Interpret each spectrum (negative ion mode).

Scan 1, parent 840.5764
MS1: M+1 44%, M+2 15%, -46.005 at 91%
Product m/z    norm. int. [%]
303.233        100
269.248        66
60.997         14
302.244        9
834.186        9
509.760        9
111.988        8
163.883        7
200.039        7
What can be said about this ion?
Ion formula C46H83NO10P-; adduct and structure open. This scan alone may not settle the call. Elutes at 599 s.

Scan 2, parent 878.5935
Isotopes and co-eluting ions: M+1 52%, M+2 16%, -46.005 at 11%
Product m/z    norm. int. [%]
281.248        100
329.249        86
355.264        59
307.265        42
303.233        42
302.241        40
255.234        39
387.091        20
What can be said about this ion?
Ion formula C49H85NO10P-; adduct and structure open. Class: Glycerophospholipids. Elutes at 600 s.
Peak assignments: 355.264: C17H40O5P-; 329.249: C22H33O2-; 307.265: C20H35O2-; 255.234: C16H31O2-

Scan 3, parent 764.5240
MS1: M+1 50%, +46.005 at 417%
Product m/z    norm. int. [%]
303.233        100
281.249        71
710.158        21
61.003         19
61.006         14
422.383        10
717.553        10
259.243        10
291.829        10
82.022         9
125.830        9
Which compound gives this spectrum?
Ion formula C43H75NO8P-; adduct and structure open. This scan alone may not settle the call. Elutes at 605 s.

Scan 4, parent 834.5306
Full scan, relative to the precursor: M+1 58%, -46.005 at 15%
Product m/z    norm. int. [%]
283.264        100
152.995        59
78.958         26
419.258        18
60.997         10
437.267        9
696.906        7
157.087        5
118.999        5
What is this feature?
Best ion formula, uncertain: C46H77NO10P-. The call may need more than this one scan. Elutes at 608 s.
Peak assignments: 419.258: C21H40O6P-; 283.264: C18H35O2-; 157.087: C8H13O3-; 118.999: C3H3O5-

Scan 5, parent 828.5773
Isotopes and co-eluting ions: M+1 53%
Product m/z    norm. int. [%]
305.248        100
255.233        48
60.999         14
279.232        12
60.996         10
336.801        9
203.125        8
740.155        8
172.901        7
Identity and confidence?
Best ion formula, uncertain: C45H83NO10P-. Another ion of the same compound would help confirm this. Elutes at 609 s.

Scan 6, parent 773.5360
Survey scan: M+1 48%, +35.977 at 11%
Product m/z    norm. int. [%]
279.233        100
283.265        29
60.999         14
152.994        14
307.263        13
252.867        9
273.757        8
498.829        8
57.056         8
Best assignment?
Ion C42H78O10P-, likely [M-H]- of C42H79O10P; structure open. Class: Glycerophospholipids. This scan alone may not settle the call. Elutes at 613 s.
Peak assignments: 283.265: C18H35O2-; 279.233: C18H31O2-

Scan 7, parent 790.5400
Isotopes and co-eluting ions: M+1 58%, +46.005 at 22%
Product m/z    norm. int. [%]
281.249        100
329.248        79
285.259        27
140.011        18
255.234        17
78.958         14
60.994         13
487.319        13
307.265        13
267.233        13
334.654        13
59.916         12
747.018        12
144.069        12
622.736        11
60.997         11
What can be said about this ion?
Ion formula C45H77NO8P-; adduct and structure open. This scan alone may not settle the call. Elutes at 613 s.

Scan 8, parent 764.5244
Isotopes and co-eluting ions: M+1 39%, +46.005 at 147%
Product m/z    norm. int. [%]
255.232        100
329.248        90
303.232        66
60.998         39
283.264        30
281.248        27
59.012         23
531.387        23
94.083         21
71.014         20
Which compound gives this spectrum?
Ion formula C43H75NO8P-; adduct and structure open. Elutes at 616 s.

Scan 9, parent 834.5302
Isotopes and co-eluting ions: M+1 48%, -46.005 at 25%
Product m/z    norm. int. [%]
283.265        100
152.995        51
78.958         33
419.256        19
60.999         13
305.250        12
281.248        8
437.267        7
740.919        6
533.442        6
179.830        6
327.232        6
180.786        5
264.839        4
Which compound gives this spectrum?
Best ion formula, uncertain: C46H77NO10P-. The call may need more than this one scan. Elutes at 619 s.

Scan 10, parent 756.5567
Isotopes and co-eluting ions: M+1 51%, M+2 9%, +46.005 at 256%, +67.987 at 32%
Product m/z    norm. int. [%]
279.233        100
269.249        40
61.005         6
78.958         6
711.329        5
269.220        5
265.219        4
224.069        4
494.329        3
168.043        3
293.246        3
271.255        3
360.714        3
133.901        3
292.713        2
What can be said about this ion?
Ion formula C42H79NO8P-; adduct and structure open. This scan alone may not settle the call. Elutes at 619 s.

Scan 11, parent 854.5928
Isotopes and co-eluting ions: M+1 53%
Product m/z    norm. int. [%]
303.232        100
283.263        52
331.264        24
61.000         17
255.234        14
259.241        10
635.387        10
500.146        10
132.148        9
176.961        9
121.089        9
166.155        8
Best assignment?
Ion formula C47H85NO10P-; adduct and structure open. This scan alone may not settle the call. Elutes at 620 s.

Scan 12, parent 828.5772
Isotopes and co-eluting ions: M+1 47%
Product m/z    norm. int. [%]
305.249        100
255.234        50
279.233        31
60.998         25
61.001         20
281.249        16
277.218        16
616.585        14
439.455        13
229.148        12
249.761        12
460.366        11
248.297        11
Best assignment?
Ion C45H83NO10P-, likely [M+HCOO]- of C44H82NO8P; structure open. Elutes at 620 s.
Peak assignments: 460.366: C25H50NO6-; 439.455: C29H59O2-; 305.249: C20H33O2-; 281.249: C18H33O2-; 279.233: C18H31O2-; 277.218: C18H29O2-; 255.234: C16H31O2-; 229.148: C15H19NO-•

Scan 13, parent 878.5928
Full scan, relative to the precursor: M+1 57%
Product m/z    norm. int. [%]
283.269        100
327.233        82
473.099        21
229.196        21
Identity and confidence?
Best ion formula, uncertain: C49H85NO10P-. Elutes at 623 s.

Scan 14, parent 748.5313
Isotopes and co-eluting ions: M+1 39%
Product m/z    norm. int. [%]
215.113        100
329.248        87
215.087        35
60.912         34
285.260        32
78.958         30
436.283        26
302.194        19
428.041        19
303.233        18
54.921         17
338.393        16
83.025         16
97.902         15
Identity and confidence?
Ion formula C43H75NO7P-; adduct and structure open. This scan alone may not settle the call. Elutes at 633 s.

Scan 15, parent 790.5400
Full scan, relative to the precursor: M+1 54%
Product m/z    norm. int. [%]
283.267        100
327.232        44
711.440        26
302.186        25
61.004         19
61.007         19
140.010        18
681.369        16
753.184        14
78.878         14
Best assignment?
Ion formula C45H77NO8P-; adduct and structure open. Elutes at 636 s.

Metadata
Organism or sample type: Mus musculus
MS platform: Thermo Q Exactive HF-X Orbitrap
Method: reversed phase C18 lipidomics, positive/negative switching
Strain: C57BL/6J
Extract: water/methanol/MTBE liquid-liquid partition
Material: liver
Genotype: p53 K316P mutant
Sample metadata: chromatography: Reversed phase; Acquity BEH C18 (100 x 2.1mm, 1.7um)
Study: p53 K316P mutation results in increased liver triglyceride levels and increased rates of de novo lipogenesis.
